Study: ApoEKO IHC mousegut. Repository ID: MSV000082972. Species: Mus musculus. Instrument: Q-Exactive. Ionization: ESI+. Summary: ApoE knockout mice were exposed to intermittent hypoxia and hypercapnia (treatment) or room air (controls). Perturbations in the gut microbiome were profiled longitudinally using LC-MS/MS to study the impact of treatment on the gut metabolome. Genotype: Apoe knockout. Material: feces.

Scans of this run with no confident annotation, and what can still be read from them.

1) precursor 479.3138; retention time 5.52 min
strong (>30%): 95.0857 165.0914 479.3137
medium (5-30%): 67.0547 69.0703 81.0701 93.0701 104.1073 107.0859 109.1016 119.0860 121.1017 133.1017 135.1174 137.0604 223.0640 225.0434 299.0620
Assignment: Fragments with one fitting formula: 137.0604 C8H9O2+, 135.1174 C10H15+, 133.1017 C10H13+, 121.1017 C9H13+, 119.0860 C9H11+, 109.1016 C8H13+, 107.0859 C8H11+, 104.1073 C5H14NO+, 95.0857 C7H11+, 93.0701 C7H9+, 81.0701 C6H9+, 69.0703 C5H9+, 67.0547 C5H7+. Commonly read as 104.1073 (choline), though other structures fit. No formula scored well. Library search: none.

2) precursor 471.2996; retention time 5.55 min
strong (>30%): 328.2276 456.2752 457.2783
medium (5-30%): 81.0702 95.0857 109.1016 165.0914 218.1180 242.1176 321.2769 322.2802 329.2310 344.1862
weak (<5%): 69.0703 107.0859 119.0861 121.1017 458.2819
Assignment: Fragments with one fitting formula: 109.1016 C8H13+, 95.0857 C7H11+, 81.0702 C6H9+. No formula scored well. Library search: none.

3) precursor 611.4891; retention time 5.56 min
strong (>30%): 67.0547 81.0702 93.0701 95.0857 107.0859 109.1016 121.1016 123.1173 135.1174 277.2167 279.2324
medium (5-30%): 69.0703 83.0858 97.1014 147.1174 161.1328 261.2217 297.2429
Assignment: Tentative composition C36H67O7+. Estimated probability 0.77.
Peak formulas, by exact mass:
67.0547 C5H7+
69.0703 C5H9+
81.0702 C6H9+
83.0858 C6H11+
93.0701 C7H9+
95.0857 C7H11+
97.1014 C7H13+
107.0859 C8H11+
109.1016 C8H13+
121.1016 C9H13+
123.1173 C9H15+
135.1174 C10H15+
147.1174 C11H15+
161.1328 C12H17+
261.2217 C18H29O+
277.2167 C18H29O2+
279.2324 C18H31O2+
297.2429 C18H33O3+
Structure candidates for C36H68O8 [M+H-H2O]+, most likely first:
CCCCCC=CCC(O)C(O)CCCCCCCC(=O)OC(CCCCCCCC(=O)O)C(O)CCCCCCCCO (in silico): 0.07
CCCCCC=CCC(O)C(O)CCCCCCCC(=O)OC(CCCCCCCC(=O)O)C(O)CC(O)CCCCCC (in silico): 0.06
not listed: 0.87
